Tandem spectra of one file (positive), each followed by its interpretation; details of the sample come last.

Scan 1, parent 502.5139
top, 60-100%: 502.5154 [C31H68NO3+ precursor]
high, 25-60%: 107.0707 [C4H11O3+]
mid, 5-25%: 88.1127,89.0602,222.1626,289.2761 [C17H37O3+],303.2872 [C18H39O3+],467.4064,485.3456,485.4940 [C31H65O3+]
low, 0-5%: 111.0909,207.1387,485.4741
Best ion formula, uncertain: C31H68NO3+. It comes off at 8.4 min.
Ranked candidates for C31H64O3 [M+NH4]+: CCCCCCCCCCCCCCCCCCCCCCCCCCCOCCOCCO (in silico): 11%; CCCCCCCCCCCCCCOCCOCCOCCCCCCCCCCCCC (in silico): 4%; none of these: 85%

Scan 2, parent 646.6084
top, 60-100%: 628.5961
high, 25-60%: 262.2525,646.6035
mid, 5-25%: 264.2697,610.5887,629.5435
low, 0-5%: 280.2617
Composition C42H80NO3+; not identified further. It comes off at 8.1 min.

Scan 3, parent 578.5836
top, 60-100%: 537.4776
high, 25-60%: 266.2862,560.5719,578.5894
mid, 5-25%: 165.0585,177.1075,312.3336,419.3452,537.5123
Best ion formula, uncertain: C38H76NO2+. It comes off at 8.2 min.

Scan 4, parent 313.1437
top, 60-100%: 91.0542 [C7H7+],149.0228 [C8H5O3+]
high, 25-60%: 205.0850 [C12H13O3+],271.9356
mid, 5-25%: 133.1031,176.1069,216.8899,289.9520,296.1860
[M+H]+ of C19H20O4; probably Benzyl butyl phthalate, CCCCOC(=O)c1ccccc1C(=O)OCc1ccccc1 or a near isomer. It comes off at 9.9 min.
Ranked candidates for C19H20O4 [M+H]+: Benzyl butyl phthalate, CCCCOC(=O)c1ccccc1C(=O)OCc1ccccc1: 44%; none of these: 56%

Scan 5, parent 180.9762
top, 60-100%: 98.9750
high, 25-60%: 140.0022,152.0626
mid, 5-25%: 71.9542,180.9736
Reads as inorganic or metal-containing ion. It comes off at 11.2 min.

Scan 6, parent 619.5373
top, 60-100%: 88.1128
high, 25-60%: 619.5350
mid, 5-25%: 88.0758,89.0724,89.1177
Small ions: 88.1128 C5H14N+, 88.0758 C4H10NO+. Formula candidates: C38H71N2O4+, score 0.20. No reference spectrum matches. It comes off at 8.2 min.

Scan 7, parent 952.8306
top, 60-100%: 952.8245 [C61H110NO6+ precursor]
mid, 5-25%: 607.5662 [C39H75O4+],651.5273,935.7991 [C61H107O6+]
low, 0-5%: 311.2375 [C22H31O+],341.3093,605.5494 [C39H73O4+],621.2956,627.5214,631.5640 [C41H75O4+],647.9525,653.5466 [C43H73O4+],679.5690 [C45H75O4+],845.5181,845.5473,863.5218,863.5458,905.6231
Best ion formula, uncertain: C61H110NO6+. A better scan would help confirm this. It comes off at 10.8 min.

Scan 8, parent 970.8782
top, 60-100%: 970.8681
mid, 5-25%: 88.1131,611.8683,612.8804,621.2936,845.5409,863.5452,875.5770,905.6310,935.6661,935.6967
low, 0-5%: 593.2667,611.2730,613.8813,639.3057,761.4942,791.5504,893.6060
Best ion formula, uncertain: C62H116NO6+. It comes off at 10.5 min.

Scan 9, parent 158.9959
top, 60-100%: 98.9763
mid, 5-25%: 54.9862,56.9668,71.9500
Reads as inorganic or metal-containing ion. It comes off at 8.8 min.

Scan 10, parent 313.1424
top, 60-100%: 91.0556 [C7H7+],149.0231 [C8H5O3+]
high, 25-60%: 205.0847 [C12H13O3+]
mid, 5-25%: 271.9417,296.2162,313.1452 [C19H21O4+ precursor]
low, 0-5%: 65.0420
[M+H]+ of C19H20O4; probably Benzyl butyl phthalate, CCCCOC(=O)c1ccccc1C(=O)OCc1ccccc1 or a near isomer. Class: Benzene and substituted derivatives. It comes off at 8.8 min.
Ranked candidates for C19H20O4 [M+H]+: Benzyl butyl phthalate, CCCCOC(=O)c1ccccc1C(=O)OCc1ccccc1: 44%; none of these: 56%

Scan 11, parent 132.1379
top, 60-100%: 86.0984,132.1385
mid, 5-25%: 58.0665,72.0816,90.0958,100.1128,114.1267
Ion C7H18NO+, likely [M+H]+ of C7H17NO; structure open. It comes off at 9.6 min.

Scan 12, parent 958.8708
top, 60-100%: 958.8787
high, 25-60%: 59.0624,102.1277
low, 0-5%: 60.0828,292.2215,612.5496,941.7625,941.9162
Best ion formula, uncertain: C61H116NO6+. It comes off at 10.4 min.

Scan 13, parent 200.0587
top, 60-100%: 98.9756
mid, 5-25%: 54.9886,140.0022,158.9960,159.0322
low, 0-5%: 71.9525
Likely calcium adduct ion: CaC7H14NO3+. It comes off at 9.7 min.

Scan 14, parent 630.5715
top, 60-100%: 630.5760 [C39H77NNaO3+ precursor]
high, 25-60%: 100.1126 [C6H14N+]
low, 0-5%: 290.2608,317.1411,348.3283 [C23H42NO+],413.3495
A weak lead: Cer 39:1;O2, C39H77NO3, [M+Na]+. Another ion of the same compound would help confirm this. It comes off at 8.2 min.

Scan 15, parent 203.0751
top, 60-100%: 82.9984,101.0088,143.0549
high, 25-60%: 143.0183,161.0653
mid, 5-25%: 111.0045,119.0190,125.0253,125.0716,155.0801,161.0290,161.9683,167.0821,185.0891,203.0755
Losses from the precursor: C2H2O to 161.0653, C2H4O2 to 143.0549. Formula: undetermined. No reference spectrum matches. It comes off at 17.8 min.

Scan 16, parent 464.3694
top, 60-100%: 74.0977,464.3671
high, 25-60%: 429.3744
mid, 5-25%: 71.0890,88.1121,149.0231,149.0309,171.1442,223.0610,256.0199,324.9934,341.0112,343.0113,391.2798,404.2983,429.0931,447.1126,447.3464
Losses from the precursor: NH3 to 447.3464. Formula candidates: C28H50NO4+, score 0.71. If C28H50NO4+: main product ions: 447.3464 C28H47O4+, 149.0231 C8H5O3+. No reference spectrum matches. It comes off at 9.8 min.

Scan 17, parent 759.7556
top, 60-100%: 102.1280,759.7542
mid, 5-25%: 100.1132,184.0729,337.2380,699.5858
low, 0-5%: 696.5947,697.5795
Small ions: 102.1280 C6H16N+, 100.1132 C6H14N+. Formula: undetermined. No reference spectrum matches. It comes off at 9.2 min.

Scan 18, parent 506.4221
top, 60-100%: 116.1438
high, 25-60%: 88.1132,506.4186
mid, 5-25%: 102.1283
Small ions: 116.1438 C7H18N+, 102.1283 C6H16N+, 88.1132 C5H14N+. Formula candidates: C31H56NO4+, score 0.18. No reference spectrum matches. It comes off at 17.3 min.

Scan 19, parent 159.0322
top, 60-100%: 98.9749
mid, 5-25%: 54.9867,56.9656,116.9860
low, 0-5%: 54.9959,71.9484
Reads as inorganic or metal-containing ion. It comes off at 9.0 min.

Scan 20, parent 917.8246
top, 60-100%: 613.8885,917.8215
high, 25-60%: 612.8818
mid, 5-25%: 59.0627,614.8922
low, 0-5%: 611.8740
Composition C57H109N2O6+; not identified further. Another ion of the same compound would help confirm this. It comes off at 10.6 min.

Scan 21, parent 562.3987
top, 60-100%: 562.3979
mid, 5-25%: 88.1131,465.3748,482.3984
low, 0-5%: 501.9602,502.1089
Small ions: 88.1131 C5H14N+. Formula candidates: C35H52N3O3+, score 0.22. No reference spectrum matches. It comes off at 13.4 min.

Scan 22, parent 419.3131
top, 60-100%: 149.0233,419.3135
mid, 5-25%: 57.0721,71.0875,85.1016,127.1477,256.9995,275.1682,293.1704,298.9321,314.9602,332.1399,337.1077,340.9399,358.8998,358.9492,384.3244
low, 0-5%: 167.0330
Small ions: 127.1477 C9H19+, 85.1016 C6H13+. Formula: undetermined. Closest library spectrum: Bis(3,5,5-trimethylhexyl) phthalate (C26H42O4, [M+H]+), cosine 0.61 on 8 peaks; too weak to name it. It comes off at 16.9 min.

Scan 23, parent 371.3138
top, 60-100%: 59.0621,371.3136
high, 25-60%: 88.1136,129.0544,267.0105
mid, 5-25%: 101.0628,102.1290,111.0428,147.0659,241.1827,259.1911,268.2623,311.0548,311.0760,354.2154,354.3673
Best ion formula, uncertain: C22H43O4+. This spectrum alone may not be enough to confirm it. It comes off at 14.3 min.

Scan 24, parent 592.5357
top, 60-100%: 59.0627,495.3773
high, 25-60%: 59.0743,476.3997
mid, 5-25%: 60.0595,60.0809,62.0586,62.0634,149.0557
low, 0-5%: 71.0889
Small ions: 62.0586 C2H8NO+, 60.0809 C3H10N+. Formula: undetermined. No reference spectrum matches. It comes off at 8.2 min.

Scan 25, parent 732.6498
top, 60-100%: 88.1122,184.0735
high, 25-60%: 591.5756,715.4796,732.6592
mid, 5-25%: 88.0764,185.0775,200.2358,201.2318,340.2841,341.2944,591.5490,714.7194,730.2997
Small ions: 88.1122 C5H14N+, 88.0764 C4H10NO+. Formula: undetermined. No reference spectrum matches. It comes off at 8.1 min.

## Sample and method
Source: Homo sapiens
Study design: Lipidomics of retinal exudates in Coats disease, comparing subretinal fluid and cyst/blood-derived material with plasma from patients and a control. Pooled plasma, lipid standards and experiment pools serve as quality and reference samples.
Clinical group: control
Material: subretinal fluid
Dataset: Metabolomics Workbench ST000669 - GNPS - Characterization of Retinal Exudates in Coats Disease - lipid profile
